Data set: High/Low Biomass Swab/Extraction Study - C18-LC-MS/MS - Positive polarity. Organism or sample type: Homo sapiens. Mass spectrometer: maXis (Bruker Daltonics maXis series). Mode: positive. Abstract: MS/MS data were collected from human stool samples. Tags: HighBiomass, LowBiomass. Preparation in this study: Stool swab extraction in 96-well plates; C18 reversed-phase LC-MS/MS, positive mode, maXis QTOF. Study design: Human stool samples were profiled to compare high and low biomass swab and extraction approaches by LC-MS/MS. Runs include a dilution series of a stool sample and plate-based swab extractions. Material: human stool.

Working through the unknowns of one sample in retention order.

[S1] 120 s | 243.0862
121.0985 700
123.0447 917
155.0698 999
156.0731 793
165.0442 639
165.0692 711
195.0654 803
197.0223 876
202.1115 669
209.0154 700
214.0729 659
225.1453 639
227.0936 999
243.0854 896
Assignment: Tentative composition C11H15O6+. A better scan would help confirm this. Some main peaks are unassigned, so the spectrum may be mixed.

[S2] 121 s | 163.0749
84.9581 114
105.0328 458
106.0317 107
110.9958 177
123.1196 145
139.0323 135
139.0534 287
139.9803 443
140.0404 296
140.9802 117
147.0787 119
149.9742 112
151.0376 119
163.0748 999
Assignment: Tentative composition C10H11O2+. A better scan would help confirm this. Some main peaks are unassigned, so the spectrum may be mixed.

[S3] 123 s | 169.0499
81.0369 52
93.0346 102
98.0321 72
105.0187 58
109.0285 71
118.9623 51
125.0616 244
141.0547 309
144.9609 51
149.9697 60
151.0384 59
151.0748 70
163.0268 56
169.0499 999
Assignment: The ion is C8H9O4+.

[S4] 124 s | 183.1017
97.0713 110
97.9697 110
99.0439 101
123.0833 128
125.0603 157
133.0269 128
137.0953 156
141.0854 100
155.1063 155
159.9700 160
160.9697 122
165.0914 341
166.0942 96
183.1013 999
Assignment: The ion is C10H15O3+.

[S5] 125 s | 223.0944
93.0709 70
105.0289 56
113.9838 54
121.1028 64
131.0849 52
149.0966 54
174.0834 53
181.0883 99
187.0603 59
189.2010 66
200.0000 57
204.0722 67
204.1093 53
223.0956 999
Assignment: Tentative composition C10H16NaO4+. This ion alone may not settle the call.

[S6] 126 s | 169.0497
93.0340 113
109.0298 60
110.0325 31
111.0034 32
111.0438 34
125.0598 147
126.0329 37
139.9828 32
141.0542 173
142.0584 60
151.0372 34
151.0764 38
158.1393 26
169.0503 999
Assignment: Likely formula C8H8O4 ([M+H]+, ion C8H9O4+).

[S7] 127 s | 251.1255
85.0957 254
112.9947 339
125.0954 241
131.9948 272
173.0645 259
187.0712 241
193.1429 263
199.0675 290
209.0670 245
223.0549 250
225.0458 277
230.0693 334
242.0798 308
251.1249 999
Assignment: Tentative composition C12H20NaO4+. This ion alone may not settle the call. Some main peaks are unassigned, so the spectrum may be mixed.

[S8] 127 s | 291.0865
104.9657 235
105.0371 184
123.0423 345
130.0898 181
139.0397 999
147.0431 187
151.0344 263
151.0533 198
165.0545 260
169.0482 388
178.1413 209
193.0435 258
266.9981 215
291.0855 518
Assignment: [M+H]+ of C15H14O6; a weak lead is epicatechin, Oc1cc(O)c2c(c1)OC(c1ccc(O)c(O)c1)C(O)C2 or something close to it. Some main peaks are unassigned, so the spectrum may be mixed.

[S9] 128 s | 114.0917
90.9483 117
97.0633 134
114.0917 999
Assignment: The ion is C6H12NO+. A better scan would help confirm this.

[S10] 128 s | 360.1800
105.0342 320 C7H5O+
163.0757 999 C10H11O2+
163.1234 98
164.0184 99
176.0669 102
181.0526 198
189.0697 86 C15H9+
193.0849 105 C11H13O3+
197.1088 109
230.0814 85 C13H12NO3+
239.0700 96
273.0253 88
315.0881 132
330.0726 86
Assignment: Tentative composition C20H26NO5+. A better scan would help confirm this. Confidence 0.85.
Structure candidates for C20H22O5 [M+NH4]+, most likely first: Di(propylene glycol) dibenzoate, CC(COCC(C)OC(=O)c1ccccc1)OC(=O)c1ccccc1: 0.30; 2-(2-benzoyloxypropoxy)propyl benzoate, CC(COC(=O)c1ccccc1)OCC(C)OC(=O)c1ccccc1: 0.13; not listed: 0.57

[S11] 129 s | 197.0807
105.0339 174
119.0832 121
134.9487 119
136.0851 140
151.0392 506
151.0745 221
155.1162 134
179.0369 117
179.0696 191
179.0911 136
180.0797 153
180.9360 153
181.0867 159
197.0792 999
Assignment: Likely formula C10H12O4 ([M+H]+, ion C10H13O4+).

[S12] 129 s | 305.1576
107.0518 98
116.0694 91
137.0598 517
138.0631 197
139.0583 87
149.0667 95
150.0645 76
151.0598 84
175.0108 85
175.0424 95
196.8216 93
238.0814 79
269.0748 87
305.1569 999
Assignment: Tentative composition C12H26NaO7+. This ion alone may not settle the call.

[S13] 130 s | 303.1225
122.0346 92
137.0601 999 C8H9O2+
138.0626 131
167.0710 130 C9H11O3+
174.9924 95
197.0484 101
199.0300 92
241.0880 139 C15H13O3+ loss of C2H6O2
250.0638 121
253.0911 95
261.0635 95
270.0704 108
284.1920 110
285.1716 98
Assignment: Likely formula C17H18O5 ([M+H]+, ion C17H19O5+). A better scan would help confirm this. Confidence 0.76.

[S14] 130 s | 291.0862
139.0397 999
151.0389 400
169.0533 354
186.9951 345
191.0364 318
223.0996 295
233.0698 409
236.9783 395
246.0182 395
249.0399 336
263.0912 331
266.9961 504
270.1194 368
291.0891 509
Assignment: Tentative composition C15H15O6+. Some main peaks are unassigned, so the spectrum may be mixed.

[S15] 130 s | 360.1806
105.0321 172 C7H5O+
163.0763 999 C10H11O2+
164.0788 511
167.0724 112
172.1345 103 C9H18NO2+
181.0500 131 C9H9O4+
191.0385 117
221.0729 107
221.1173 122 C13H17O3+
224.0866 112
242.0057 114
263.1074 106 C18H15O2+ loss of C2H11NO3
282.0877 114
345.1250 162
Assignment: Tentative composition C20H26NO5+. A better scan would help confirm this. Confidence 0.77.
Structure candidates for C20H22O5 [M+NH4]+, most likely first: Di(propylene glycol) dibenzoate, CC(COCC(C)OC(=O)c1ccccc1)OC(=O)c1ccccc1: 0.11; 2-(2-benzoyloxypropoxy)propyl benzoate, CC(COC(=O)c1ccccc1)OCC(C)OC(=O)c1ccccc1: 0.09; not listed: 0.80

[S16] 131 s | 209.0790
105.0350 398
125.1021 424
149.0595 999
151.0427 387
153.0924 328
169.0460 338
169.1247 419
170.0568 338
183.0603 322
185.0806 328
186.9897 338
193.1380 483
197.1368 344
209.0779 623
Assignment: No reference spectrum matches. No formula scored well.

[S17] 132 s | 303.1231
77.9720 77
94.0440 69
137.0598 999 C8H9O2+
138.0636 134
139.0606 88 C4H11O5+
149.1015 83
151.0378 123 C8H7O3+
163.0796 96
179.1166 73
187.1582 68
225.0428 71
263.1105 76
284.1871 77
303.1188 123
Assignment: Tentative composition C17H19O5+. Confidence 0.66.

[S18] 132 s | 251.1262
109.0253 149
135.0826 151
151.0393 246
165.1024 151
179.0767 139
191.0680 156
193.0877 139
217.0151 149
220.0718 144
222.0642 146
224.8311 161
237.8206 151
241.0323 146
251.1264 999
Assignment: Tentative composition C12H20NaO4+. This ion alone may not settle the call. Some main peaks are unassigned, so the spectrum may be mixed.

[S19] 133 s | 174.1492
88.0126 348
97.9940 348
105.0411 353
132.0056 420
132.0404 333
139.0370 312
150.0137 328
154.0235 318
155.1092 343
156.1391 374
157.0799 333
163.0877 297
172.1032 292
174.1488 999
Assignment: Tentative composition C9H20NO2+. Some main peaks are unassigned, so the spectrum may be mixed.

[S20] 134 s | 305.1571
105.0329 53 C7H5O+
113.0326 47
116.0863 37
137.0606 541 C8H9O2+
138.0646 105
153.0597 38
168.0738 46
169.0518 38
204.0975 44
213.0876 39
250.0571 44
276.0888 40
285.1084 42
305.1562 999 C12H26NaO7+ (precursor)
Assignment: [M+Na]+ of C12H26O7; best candidate, uncertain: Hexaethylene glycol, OCCOCCOCCOCCOCCOCCO. This ion alone may not settle the call. Confidence 0.50.

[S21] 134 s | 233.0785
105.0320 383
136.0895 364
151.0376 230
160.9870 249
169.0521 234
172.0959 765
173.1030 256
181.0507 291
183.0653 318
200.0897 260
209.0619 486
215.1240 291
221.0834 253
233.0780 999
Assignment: Tentative composition C11H14NaO4+. This ion alone may not settle the call. Some main peaks are unassigned, so the spectrum may be mixed.

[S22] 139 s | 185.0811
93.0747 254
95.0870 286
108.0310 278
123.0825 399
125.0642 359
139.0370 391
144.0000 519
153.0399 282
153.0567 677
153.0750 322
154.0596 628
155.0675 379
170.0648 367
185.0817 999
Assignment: The ion is C9H13O4+. A better scan would help confirm this. Some main peaks are unassigned, so the spectrum may be mixed.

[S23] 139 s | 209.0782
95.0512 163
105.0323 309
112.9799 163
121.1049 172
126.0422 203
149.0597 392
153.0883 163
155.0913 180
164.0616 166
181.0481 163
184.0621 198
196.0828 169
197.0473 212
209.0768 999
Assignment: Tentative composition C9H14NaO4+. A better scan would help confirm this. Some main peaks are unassigned, so the spectrum may be mixed.

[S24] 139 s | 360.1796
105.0361 131
131.0712 119 C6H11O3+
147.0257 113
153.9075 111
163.0752 999 C10H11O2+
164.0777 111
167.0739 130
167.0963 135
171.8425 118
181.0498 375 C9H9O4+
182.0575 143
185.0777 124
205.0246 116
268.0676 118
Assignment: Tentative composition C20H26NO5+. A better scan would help confirm this. Confidence 0.70.
Structure candidates for C20H22O5 [M+NH4]+, most likely first: Di(propylene glycol) dibenzoate, CC(COCC(C)OC(=O)c1ccccc1)OC(=O)c1ccccc1: 0.08; 2-(2-benzoyloxypropoxy)propyl benzoate, CC(COC(=O)c1ccccc1)OCC(C)OC(=O)c1ccccc1: 0.06; not listed: 0.86

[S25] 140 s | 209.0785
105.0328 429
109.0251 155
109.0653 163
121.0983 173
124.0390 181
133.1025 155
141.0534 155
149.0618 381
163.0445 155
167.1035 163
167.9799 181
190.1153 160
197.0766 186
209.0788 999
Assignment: Tentative composition C9H14NaO4+. Some main peaks are unassigned, so the spectrum may be mixed.

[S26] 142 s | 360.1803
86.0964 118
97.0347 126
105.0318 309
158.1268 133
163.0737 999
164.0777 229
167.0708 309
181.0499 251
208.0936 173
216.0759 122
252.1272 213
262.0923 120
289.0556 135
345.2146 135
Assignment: Tentative composition C20H26NO5+. Some main peaks are unassigned, so the spectrum may be mixed.

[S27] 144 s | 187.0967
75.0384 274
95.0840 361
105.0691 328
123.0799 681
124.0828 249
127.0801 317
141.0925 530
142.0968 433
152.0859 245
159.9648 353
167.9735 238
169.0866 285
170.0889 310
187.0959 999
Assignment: The ion is C9H15O4+. Some main peaks are unassigned, so the spectrum may be mixed.

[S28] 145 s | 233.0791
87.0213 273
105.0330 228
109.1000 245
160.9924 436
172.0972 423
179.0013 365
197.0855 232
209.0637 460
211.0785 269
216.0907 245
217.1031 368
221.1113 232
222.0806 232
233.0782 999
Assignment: Tentative composition C11H14NaO4+. This ion alone may not settle the call. Some main peaks are unassigned, so the spectrum may be mixed.

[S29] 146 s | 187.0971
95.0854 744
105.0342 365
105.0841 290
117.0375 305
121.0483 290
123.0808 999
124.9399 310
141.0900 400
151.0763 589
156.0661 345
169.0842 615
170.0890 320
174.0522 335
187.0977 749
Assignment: Tentative composition C9H15O4+.
